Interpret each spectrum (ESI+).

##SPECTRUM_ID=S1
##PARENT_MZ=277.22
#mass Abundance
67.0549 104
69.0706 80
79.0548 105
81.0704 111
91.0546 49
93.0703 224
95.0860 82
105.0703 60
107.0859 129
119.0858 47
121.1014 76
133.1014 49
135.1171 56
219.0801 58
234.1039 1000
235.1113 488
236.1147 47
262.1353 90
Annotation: No confident formula. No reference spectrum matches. RT = 7.2 min

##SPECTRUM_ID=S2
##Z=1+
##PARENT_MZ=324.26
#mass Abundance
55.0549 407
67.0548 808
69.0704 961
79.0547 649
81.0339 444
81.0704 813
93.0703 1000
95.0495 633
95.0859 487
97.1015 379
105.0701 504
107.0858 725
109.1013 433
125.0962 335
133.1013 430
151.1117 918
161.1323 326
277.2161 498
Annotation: Small ions: 109.1013 C8H13+, 107.0858 C8H11+, 105.0701 C8H9+, 97.1015 C7H13+, 95.0859 C7H11+, 95.0495 C6H7O+, 93.0703 C7H9+, 81.0704 C6H9+, 81.0339 C5H5O+, 79.0547 C6H7+, 69.0704 C5H9+, 67.0548 C5H7+. No confident formula. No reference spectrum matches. RT = 7.2 min

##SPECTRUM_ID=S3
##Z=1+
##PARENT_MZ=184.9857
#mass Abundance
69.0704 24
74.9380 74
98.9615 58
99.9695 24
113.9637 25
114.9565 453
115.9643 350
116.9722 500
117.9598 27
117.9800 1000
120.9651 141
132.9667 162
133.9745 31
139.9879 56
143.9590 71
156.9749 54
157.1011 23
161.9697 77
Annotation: Reads as inorganic or metal-containing ion. Estimated probability 0.80. RT = 7.2 min

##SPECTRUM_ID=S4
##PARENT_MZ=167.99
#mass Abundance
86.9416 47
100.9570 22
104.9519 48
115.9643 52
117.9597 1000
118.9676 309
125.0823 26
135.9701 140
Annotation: Reads as inorganic or metal-containing ion. Estimated probability 0.80. RT = 7.2 min

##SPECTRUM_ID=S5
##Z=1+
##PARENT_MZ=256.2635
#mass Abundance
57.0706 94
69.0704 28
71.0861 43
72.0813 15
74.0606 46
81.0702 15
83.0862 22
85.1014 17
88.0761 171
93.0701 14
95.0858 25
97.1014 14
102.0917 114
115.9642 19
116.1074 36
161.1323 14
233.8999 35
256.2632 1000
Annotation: Small ions: 116.1074 C6H14NO+, 102.0917 C5H12NO+, 97.1014 C7H13+, 88.0761 C4H10NO+, 85.1014 C6H13+, 74.0606 C3H8NO+, 72.0813 C4H10N+, 71.0861 C5H11+, 69.0704 C5H9+. No confident formula. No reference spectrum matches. RT = 7.2 min

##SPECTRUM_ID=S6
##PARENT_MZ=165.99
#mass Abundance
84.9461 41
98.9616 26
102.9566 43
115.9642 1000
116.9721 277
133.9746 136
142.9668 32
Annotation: Reads as inorganic or metal-containing ion. Estimated probability 0.80. RT = 7.2 min

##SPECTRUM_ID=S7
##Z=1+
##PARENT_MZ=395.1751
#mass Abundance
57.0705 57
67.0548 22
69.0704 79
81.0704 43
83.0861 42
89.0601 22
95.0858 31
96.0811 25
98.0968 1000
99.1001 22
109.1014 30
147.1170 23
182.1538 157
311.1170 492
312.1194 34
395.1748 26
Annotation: Small ions: 98.0968 C6H12N+, 69.0704 C5H9+. No confident formula. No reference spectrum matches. RT = 7.3 min

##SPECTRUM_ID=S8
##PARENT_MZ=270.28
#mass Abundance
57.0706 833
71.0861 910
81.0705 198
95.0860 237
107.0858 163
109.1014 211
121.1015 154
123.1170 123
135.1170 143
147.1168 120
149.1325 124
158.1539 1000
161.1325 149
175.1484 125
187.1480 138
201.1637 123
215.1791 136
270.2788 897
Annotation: Small ions: 158.1539 C9H20NO+, 71.0861 C5H11+. No confident formula. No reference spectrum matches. RT = 7.2 min

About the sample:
Species: Euphorbiaceae
MS platform: Q-Exactive Plus
Preparation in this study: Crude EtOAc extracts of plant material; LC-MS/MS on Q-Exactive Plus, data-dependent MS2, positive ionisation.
Sample: material: plant crude extract; extract: ethyl acetate; method: Q-Exactive Plus, ddMS2, positive mode; setting: New Caledonia
Dataset: New Caledonian Euphorbiaceae part2
